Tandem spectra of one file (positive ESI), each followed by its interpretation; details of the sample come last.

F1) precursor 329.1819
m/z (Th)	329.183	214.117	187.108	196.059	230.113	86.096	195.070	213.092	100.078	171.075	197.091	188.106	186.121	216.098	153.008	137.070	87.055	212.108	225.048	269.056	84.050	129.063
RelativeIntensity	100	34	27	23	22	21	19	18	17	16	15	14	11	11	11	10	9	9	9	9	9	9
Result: By mass alone: 87.055 C3H7N2O+, 86.096 C5H12N+. RT 46 s.

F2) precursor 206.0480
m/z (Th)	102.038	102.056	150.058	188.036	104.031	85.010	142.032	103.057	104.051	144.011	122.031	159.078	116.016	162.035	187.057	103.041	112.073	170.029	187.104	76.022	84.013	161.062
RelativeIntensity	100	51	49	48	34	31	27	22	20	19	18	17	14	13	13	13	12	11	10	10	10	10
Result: Ion formula probably C7H12NO4S+. RT 36 s.
Assigned peaks: m/z 76.022 C2H6NS+; m/z 85.010 C4H5S+; m/z 102.038 C4H8NS+; m/z 116.016 C4H6NOS+ (loss of C3H6O3); m/z 142.032 C6H8NOS+ (loss of CH2O2 + H2O); m/z 144.011 C5H6NO2S+ (loss of C2H6O2); m/z 150.058 C5H12NO2S+ (loss of C2O2); m/z 188.036 C7H10NO3S+ (loss of H2O)
Ranked candidates for C7H11NO4S [M+H]+: Dacisteine, CC(=O)NC(CSC(C)=O)C(=O)O 10%; other 90%

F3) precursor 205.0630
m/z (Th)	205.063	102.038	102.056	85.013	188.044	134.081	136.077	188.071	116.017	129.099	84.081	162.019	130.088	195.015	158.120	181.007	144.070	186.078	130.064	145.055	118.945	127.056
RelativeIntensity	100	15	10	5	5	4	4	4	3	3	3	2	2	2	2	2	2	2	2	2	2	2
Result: Ion formula probably C7H13N2O3S+. RT 38 s.

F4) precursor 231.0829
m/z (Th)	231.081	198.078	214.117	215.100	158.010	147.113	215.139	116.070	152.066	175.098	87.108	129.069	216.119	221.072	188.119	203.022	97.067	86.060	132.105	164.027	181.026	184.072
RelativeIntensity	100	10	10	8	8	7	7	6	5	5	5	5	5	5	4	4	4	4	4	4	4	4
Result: By mass alone: 129.069 C10H9+, 86.060 C4H8NO+. RT 29 s.

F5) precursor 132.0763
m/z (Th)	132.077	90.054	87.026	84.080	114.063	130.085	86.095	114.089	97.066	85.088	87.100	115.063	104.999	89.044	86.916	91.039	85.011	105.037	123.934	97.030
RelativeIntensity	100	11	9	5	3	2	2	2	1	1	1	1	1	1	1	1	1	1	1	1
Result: [M+H]+ of C4H9N3O2, probably Creatine, CN(CC(=O)O)C(=N)N. RT 21 s.

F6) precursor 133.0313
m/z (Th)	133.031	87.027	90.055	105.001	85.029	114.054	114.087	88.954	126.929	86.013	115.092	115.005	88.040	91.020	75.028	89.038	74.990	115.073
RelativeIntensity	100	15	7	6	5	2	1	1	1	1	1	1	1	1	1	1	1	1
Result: Ion formula probably C5H9O2S+. This scan alone may not settle the call. RT 23 s.
Assigned peaks: m/z 85.029 C4H5O2+ (loss of CH4S); m/z 87.027 C4H7S+ (loss of CH2O2); m/z 91.020 C3H7OS+ (loss of C2H2O); m/z 105.001 C3H5O2S+ (loss of C2H4); m/z 133.031 precursor

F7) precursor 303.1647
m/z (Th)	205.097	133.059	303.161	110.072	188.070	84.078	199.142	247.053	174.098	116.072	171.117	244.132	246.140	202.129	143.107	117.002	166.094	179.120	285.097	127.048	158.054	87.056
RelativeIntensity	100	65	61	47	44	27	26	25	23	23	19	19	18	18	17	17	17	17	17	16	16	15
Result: By mass alone: 171.117 C13H15+, 143.107 C8H15O2+, 87.056 C3H7N2O+. RT 45 s.

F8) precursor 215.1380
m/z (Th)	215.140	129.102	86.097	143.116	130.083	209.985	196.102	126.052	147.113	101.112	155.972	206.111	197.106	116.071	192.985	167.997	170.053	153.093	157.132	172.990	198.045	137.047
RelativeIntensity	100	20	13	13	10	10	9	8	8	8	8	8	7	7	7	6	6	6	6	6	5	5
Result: Composition C10H19N2O3+; not identified further. This scan alone may not settle the call. RT 40 s.

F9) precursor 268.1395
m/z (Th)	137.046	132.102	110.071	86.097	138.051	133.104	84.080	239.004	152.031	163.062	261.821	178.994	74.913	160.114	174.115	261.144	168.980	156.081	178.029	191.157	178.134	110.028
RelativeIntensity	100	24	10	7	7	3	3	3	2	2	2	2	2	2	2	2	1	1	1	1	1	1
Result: Ion formula probably C10H22NO7+. This ion alone may not settle the call. RT 30 s.
Assigned peaks: m/z 86.097 C5H12N+; m/z 132.102 C6H14NO2+

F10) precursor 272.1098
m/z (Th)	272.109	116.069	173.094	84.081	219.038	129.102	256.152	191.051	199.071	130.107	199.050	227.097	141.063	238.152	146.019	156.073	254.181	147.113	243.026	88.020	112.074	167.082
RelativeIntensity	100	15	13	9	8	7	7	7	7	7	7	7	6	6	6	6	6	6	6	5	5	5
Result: Ion formula probably C10H19NNaO6+. This ion alone may not settle the call. RT 44 s.

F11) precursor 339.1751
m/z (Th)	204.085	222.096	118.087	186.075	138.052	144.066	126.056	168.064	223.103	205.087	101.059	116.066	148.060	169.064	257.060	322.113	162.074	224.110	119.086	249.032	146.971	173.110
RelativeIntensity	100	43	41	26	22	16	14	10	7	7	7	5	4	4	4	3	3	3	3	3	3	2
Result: Formula candidates: C13H27N2O8+ (score 0.27, explains 80%). By mass alone: 126.056 C6H8NO2+, 118.087 C5H12NO2+. RT 21 s.

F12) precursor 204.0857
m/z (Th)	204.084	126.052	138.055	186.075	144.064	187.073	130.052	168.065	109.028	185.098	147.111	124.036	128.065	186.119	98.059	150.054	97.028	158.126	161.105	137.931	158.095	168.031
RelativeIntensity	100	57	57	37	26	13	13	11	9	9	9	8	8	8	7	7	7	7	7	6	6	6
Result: Composition C8H14NO5+; not identified further. RT 20 s.
Assigned peaks: m/z 97.028 C5H5O2+; m/z 98.059 C5H8NO+; m/z 109.028 C6H5O2+ (loss of C2H9NO3); m/z 138.055 C7H8NO2+ (loss of CH6O3); m/z 144.064 C6H10NO3+ (loss of C2H4O2); m/z 150.054 C8H8NO2+ (loss of 3 H2O); m/z 168.065 C8H10NO3+ (loss of 2 H2O); m/z 186.075 C8H12NO4+ (loss of H2O); m/z 204.084 precursor
Ranked candidates for C8H15NO6 [M+H-H2O]+: N-Acetyl-D-Mannosamine, CC(=O)NC(C=O)C(O)C(O)C(O)CO 10%; N-acetylglucosamine, CC(=O)NC1C(O)OC(CO)C(O)C1O 9%; other 81%

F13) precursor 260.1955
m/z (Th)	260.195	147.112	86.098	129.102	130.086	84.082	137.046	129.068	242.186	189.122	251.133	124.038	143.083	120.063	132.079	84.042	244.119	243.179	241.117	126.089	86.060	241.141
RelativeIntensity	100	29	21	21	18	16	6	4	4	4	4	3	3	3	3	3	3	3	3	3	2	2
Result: Ion C12H26N3O3+, likely [M+H]+ of C12H25N3O3; structure open. RT 21 s.
Assigned peaks: m/z 84.082 C5H10N+; m/z 86.060 C4H8NO+; m/z 86.098 C5H12N+; m/z 124.038 C6H6NO2+; m/z 129.102 C6H13N2O+; m/z 130.086 C6H12NO2+; m/z 132.079 C9H10N+; m/z 147.112 C6H15N2O2+; m/z 189.122 C8H17N2O3+ (loss of C4H9N); m/z 242.186 C12H24N3O2+ (loss of H2O); m/z 260.195 precursor
Ranked candidates for C12H25N3O3 [M+H]+: isoleucyl-lysine, CCC(C)C(N)C(=O)NC(CCCCN)C(=O)O 20%; leucyllysine, CC(C)CC(N)C(=O)NC(CCCCN)C(=O)O 12%; other 68%

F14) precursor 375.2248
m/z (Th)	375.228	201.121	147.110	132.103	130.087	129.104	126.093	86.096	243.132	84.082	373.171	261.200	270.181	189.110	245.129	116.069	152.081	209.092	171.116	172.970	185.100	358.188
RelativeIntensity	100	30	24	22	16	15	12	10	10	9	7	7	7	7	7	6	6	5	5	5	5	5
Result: By mass alone: 132.103 C6H14NO2+, 130.087 C6H12NO2+, 116.069 C5H10NO2+, 86.096 C5H12N+. RT 38 s.

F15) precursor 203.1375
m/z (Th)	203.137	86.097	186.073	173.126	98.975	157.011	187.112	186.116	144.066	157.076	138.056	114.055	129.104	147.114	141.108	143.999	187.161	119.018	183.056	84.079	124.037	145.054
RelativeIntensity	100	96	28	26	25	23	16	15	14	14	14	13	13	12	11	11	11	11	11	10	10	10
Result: Ion formula probably C9H19N2O3+. RT 43 s.

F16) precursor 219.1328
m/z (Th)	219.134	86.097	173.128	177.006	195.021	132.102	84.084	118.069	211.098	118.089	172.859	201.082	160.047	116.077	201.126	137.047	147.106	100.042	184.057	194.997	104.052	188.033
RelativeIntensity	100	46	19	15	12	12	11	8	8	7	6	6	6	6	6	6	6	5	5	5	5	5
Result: Ion formula probably C9H19N2O4+. RT 31 s.

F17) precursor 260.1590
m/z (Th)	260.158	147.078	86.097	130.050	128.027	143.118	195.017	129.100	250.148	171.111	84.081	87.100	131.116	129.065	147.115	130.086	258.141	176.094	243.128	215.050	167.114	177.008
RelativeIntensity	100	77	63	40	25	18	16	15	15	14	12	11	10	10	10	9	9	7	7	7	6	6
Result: Ion C11H22N3O4+, likely [M+H]+ of C11H21N3O4; structure open. This scan alone may not settle the call. RT 39 s.
Assigned peaks: m/z 84.081 C5H10N+; m/z 86.097 C5H12N+; m/z 129.065 C5H9N2O2+; m/z 130.050 C5H8NO3+; m/z 130.086 C6H12NO2+; m/z 131.116 C6H15N2O+; m/z 143.118 C7H15N2O+; m/z 171.111 C8H15N2O2+ (loss of C3H7NO2); m/z 260.158 precursor
Ranked candidates for C11H21N3O4 [M+H]+: leucyl-glutamine, CC(C)CC(N)C(=O)NC(CCC(N)=O)C(=O)O 11%; Leucyl-Gamma-glutamate, CC(C)CC(N)C(=O)NC(=O)CCC(N)C(=O)O 3%; CC(C)CC(N)C(=O)NC(CCC(=O)O)C(N)=O (in silico) 3%; other 83%

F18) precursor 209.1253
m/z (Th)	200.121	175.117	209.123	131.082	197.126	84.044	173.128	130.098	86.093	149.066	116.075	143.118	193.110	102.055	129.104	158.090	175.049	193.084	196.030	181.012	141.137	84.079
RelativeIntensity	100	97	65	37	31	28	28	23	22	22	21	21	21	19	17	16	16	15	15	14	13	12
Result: By mass alone: 141.137 C8H17N2+, 102.055 C4H8NO2+, 84.079 C5H10N+, 84.044 C4H6NO+. RT 44 s.

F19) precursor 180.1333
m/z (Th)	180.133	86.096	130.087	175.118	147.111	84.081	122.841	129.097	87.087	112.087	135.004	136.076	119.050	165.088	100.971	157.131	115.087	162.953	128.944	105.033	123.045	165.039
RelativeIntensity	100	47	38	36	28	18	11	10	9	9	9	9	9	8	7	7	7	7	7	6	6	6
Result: By mass alone: 147.111 C6H15N2O2+. RT 47 s.

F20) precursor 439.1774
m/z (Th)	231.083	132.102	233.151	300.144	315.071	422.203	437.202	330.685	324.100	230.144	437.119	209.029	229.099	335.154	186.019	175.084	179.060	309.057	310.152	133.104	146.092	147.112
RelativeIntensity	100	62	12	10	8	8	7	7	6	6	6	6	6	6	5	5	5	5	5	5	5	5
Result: Ion C16H32NaO12+, likely [2M+Na]+ of C8H16O6; structure open. Likely class: Organooxygen compounds. This ion alone may not settle the call. RT 38 s.
Assigned peaks: m/z 209.029 C6H9O8+; m/z 231.083 C8H16NaO6+

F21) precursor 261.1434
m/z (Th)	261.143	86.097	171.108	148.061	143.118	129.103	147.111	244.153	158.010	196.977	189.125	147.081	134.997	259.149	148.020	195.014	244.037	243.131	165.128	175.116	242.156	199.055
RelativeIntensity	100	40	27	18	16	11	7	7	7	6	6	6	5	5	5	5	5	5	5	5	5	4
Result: Composition C11H21N2O5+; not identified further. This scan alone may not settle the call. RT 45 s.

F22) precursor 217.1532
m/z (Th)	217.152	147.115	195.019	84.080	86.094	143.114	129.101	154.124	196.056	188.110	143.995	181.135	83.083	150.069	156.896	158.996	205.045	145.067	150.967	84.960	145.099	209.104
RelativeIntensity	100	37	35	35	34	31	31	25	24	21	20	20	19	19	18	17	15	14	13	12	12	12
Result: Ion formula probably C10H21N2O3+. This scan alone may not settle the call. Much of the strong signal is not assigned to this ion. RT 45 s.

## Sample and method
Species: Mus musculus
Mass spectrometer: maXis
Method: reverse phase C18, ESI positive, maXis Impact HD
Antibiotics: none
Genotype: wild type
Extract: ethanol-water (9:1)
Strain: C57Bl/6
Treatment: high-fat diet
Material: feces
Time: 6 months
Health: NASH, obesity
Study: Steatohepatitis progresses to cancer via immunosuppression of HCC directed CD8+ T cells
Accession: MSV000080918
